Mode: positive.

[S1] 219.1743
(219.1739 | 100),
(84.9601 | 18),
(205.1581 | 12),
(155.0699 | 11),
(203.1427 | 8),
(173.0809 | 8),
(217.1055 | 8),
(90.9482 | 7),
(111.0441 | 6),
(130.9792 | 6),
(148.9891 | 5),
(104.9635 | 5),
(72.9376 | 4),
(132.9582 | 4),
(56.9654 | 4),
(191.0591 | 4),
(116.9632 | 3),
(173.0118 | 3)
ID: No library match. Formula: undetermined. Elutes at 721 s.

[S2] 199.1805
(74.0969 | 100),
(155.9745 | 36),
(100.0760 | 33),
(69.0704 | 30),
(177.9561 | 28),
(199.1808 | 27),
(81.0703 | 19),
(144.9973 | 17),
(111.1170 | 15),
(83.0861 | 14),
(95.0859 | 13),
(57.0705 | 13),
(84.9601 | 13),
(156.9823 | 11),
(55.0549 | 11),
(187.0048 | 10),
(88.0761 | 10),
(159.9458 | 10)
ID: Likely formula C11H22N2O ([M+H]+, ion C11H23N2O+). Elutes at 722 s.
Peak formulas, by exact mass: 199.1808 C11H23N2O+ precursor; 111.1170 C8H15+; 100.0760 C5H10NO+; 95.0859 C7H11+; 88.0761 C4H10NO+; 83.0861 C6H11+; 81.0703 C6H9+; 74.0969 C4H12N+; 69.0704 C5H9+; 57.0705 C4H9+; 55.0549 C4H7+

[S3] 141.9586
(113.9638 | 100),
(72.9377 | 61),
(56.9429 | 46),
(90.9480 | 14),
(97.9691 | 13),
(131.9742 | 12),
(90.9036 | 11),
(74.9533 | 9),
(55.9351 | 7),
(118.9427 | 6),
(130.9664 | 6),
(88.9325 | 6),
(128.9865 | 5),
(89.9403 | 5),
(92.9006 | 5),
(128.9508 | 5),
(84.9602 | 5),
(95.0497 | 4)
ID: Likely inorganic or metal-containing ion. Elutes at 722 s.

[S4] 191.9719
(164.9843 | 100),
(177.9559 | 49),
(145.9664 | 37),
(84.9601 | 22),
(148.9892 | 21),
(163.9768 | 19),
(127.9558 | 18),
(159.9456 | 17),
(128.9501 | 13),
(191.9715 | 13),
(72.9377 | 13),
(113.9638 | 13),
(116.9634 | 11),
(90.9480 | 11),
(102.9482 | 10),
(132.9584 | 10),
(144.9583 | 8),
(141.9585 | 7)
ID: Likely inorganic or metal-containing ion. Elutes at 722 s.

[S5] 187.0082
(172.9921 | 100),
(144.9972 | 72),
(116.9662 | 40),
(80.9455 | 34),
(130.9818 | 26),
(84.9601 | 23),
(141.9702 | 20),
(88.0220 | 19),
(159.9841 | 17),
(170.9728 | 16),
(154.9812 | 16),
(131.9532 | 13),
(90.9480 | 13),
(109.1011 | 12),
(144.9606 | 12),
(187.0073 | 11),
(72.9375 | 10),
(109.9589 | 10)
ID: Likely inorganic or metal-containing ion. Elutes at 722 s.

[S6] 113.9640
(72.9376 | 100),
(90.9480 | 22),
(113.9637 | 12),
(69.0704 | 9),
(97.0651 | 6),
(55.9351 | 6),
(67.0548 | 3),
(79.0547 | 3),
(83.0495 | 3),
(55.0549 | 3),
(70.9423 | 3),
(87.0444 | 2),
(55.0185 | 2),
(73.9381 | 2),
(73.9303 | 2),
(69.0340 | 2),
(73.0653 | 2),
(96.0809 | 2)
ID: Reads as iron adduct ion (FeC2H4NO+). Elutes at 722 s.

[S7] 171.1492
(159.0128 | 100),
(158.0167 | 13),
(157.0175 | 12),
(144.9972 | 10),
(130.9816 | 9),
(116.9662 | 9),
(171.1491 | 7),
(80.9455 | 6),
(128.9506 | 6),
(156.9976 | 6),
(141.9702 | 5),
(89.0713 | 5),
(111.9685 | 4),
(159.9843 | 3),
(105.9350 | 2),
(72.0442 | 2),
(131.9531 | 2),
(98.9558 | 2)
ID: Tentative composition C9H19N2O+. This spectrum alone may not be enough to confirm it. Much of the strong signal is not assigned to this ion. Elutes at 723 s.

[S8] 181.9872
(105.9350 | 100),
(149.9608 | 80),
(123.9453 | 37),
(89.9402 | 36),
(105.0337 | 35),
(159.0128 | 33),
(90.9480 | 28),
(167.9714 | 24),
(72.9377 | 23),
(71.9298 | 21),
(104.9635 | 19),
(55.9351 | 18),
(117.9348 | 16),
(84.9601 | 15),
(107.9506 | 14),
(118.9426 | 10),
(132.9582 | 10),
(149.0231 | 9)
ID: Likely inorganic or metal-containing ion. Elutes at 723 s.

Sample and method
Sample origin: Nelumbo nucifera
Mass spectrometer: Q Exactive
Study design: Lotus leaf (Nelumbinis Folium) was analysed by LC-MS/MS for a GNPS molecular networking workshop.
Method: Q Exactive
Material: leaf
Title: Workshop molecular network
